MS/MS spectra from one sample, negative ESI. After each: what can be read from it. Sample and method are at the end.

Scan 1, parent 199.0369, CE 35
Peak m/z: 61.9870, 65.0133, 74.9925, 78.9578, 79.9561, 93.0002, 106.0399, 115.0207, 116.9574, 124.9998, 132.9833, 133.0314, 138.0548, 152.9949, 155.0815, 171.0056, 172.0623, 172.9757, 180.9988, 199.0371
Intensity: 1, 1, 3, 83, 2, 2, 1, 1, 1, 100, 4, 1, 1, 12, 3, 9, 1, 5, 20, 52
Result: Tentative composition C5H12O6P-. Confidence 0.74. Elutes at 7.1 min.
Assigned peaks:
78.9578: O3P-
124.9998: C2H6O4P- (loss of C3H6O2)
152.9949: C3H6O5P- (loss of C2H6O)
171.0056: C3H8O6P- (loss of C2H4)
199.0371: C5H12O6P- precursor

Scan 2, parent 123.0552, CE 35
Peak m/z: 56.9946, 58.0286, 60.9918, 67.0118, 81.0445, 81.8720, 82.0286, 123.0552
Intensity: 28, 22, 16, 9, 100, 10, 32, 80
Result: Neutral losses: C2H2O to 81.0445. Small ions: 82.0286 C4H4NO-, 81.0445 C4H5N2-. Elutes at 7.1 min.

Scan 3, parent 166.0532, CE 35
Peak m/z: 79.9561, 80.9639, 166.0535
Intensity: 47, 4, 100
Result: Likely inorganic or metal-containing ion. A better scan would help confirm this. Confidence 0.78. Elutes at 7.2 min.

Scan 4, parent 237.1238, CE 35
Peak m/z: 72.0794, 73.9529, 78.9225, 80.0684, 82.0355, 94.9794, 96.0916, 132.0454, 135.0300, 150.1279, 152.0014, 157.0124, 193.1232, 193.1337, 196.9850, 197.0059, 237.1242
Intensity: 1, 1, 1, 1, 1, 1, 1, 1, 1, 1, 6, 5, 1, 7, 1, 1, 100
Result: Small ions: 150.1279 C10H16N-. Elutes at 7.2 min.

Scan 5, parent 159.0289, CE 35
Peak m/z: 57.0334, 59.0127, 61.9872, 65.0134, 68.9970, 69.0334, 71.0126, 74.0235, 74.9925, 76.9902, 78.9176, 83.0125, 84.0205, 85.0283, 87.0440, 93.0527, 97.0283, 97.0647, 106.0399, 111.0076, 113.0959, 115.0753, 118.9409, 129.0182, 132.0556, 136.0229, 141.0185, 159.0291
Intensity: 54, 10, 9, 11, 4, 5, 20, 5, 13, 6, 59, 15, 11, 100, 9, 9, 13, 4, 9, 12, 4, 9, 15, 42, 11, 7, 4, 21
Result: C6H7O5-; most likely C6H8O5 as [M-H]-. No structure assigned. Confidence 0.74. Elutes at 7.2 min.
Assigned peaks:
57.0334: C3H5O-
59.0127: C2H3O2-
69.0334: C4H5O- (loss of C2H2O4)
71.0126: C3H3O2- (loss of C3H4O3)
83.0125: C4H3O2- (loss of C2H4O3)
85.0283: C4H5O2- (loss of C2H2O3)
87.0440: C4H7O2- (loss of C2O3)
97.0283: C5H5O2- (loss of CH2O3)
111.0076: C5H3O3- (loss of CH4O2)
129.0182: C5H5O4- (loss of CH2O)
159.0291: C6H7O5- precursor

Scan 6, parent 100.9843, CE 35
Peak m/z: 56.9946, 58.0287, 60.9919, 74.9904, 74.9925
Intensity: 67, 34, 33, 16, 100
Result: Neutral losses: CO2 to 56.9946. The spectrum may be mixed. Elutes at 7.2 min.

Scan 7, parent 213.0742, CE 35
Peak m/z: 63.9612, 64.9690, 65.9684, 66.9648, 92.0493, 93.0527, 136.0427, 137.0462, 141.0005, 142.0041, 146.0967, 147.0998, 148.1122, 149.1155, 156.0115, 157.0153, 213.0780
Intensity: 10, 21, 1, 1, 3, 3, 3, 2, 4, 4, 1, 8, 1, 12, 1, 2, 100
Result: Small ions: 92.0493 C6H6N-. The spectrum may be mixed. Elutes at 7.2 min.

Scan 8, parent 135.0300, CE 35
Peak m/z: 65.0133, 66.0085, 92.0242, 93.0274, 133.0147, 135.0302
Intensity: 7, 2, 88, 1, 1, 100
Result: Neutral losses: HNCO to 92.0242. Small ions: 92.0242 C4H2N3-. Elutes at 7.2 min.

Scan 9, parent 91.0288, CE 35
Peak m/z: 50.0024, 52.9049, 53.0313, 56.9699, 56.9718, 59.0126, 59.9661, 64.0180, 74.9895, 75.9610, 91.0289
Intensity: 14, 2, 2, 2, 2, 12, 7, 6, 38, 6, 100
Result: Small ions: 64.0180 C4H2N-. The spectrum may be mixed. Elutes at 7.3 min.

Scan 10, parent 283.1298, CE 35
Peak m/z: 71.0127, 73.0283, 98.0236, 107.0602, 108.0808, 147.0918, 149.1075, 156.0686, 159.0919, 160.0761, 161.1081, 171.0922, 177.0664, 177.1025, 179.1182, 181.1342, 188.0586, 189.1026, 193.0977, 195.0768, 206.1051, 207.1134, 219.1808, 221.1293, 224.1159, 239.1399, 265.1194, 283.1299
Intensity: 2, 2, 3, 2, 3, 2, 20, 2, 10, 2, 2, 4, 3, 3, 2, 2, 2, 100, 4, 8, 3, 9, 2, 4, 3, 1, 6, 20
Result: Composition C13H19N2O5-; not identified further. Another ion of the same compound would help confirm this. Elutes at 7.3 min.

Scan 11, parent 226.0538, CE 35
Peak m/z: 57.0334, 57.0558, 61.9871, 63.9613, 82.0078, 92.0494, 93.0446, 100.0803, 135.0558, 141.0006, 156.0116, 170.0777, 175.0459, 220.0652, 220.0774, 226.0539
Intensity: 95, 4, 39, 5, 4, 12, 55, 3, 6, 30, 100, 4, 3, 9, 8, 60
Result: Small ions: 92.0494 C6H6N-, 57.0334 C3H5O-. Elutes at 7.3 min.

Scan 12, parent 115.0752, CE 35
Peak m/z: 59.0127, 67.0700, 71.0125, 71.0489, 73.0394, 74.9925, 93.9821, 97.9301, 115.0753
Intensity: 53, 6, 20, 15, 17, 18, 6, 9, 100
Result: Neutral losses: C4H8 to 59.0127. Small ions: 73.0394 C2H5N2O-, 71.0125 C3H3O2-, 59.0127 C2H3O2-. Elutes at 7.3 min.

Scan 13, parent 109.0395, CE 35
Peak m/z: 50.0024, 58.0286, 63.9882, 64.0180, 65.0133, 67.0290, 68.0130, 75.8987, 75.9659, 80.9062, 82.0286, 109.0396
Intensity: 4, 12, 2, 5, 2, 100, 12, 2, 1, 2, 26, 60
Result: Neutral losses: HCN to 82.0286, C2H2O to 67.0290. Small ions: 82.0286 C4H4NO-, 68.0130 C3H2NO-, 67.0290 C3H3N2-. Elutes at 7.3 min.

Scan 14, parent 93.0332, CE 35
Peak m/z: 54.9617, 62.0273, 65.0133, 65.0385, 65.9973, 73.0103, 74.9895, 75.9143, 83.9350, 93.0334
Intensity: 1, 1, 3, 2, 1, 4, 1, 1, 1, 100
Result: Neutral losses: CO to 65.0385. Small ions: 65.0385 C5H5-. Elutes at 7.3 min.

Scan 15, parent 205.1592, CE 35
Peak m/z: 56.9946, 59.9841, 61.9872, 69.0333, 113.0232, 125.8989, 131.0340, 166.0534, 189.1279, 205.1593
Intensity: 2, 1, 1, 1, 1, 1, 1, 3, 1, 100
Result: Tentative composition C14H21O-. A better scan would help confirm this. Elutes at 7.3 min.

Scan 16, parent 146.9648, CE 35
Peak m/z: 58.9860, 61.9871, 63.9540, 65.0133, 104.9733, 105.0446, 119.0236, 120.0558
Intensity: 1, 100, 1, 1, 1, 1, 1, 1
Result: Likely inorganic or metal-containing ion. A better scan would help confirm this. Confidence 0.78. Elutes at 7.3 min.

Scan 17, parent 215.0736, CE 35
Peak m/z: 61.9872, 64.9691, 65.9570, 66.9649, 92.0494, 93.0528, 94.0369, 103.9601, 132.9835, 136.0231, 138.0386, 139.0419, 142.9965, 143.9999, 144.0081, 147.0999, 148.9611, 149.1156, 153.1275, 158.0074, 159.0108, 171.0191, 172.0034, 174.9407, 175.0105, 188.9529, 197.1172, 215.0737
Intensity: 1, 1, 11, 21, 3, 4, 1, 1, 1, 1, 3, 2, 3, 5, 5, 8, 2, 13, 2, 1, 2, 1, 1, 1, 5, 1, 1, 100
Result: No confident match or formula. Elutes at 7.4 min.

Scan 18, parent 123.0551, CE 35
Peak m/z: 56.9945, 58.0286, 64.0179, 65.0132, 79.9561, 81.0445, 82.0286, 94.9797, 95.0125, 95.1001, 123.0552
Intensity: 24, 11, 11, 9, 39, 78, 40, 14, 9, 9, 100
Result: C6H7N2O-; most likely C6H8N2O as [M-H]-. No structure assigned. Confidence 0.86. Elutes at 7.4 min.
Assigned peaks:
58.0286: C2H4NO- (loss of C4H3N)
64.0179: C4H2N- (loss of C2H5NO)
65.0132: C3HN2- (loss of C3H6O)
81.0445: C4H5N2- (loss of C2H2O)
82.0286: C4H4NO- (loss of C2H3N)
123.0552: C6H7N2O- precursor

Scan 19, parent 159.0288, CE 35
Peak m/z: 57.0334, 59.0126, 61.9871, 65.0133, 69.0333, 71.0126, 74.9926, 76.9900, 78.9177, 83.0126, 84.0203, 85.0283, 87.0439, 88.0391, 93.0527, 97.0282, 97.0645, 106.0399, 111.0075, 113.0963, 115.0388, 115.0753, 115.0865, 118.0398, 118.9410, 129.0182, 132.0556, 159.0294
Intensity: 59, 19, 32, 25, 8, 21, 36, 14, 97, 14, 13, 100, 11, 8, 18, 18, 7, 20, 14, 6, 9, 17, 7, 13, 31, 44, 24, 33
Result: Tentative composition C6H7O5-. Elutes at 7.4 min.

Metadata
MS platform: Q Exactive
Method: HILIC negative mode DDA
Material: marine particulate matter on filter
Setting: Puget Sound seawater, 8 m depth, summer
Treatment: 13C7,15N-labelled homarine
Time: 48 hours
Latitude and longitude as deposited: 48.15 N, 123.01 W
Dose: 90 nM
Data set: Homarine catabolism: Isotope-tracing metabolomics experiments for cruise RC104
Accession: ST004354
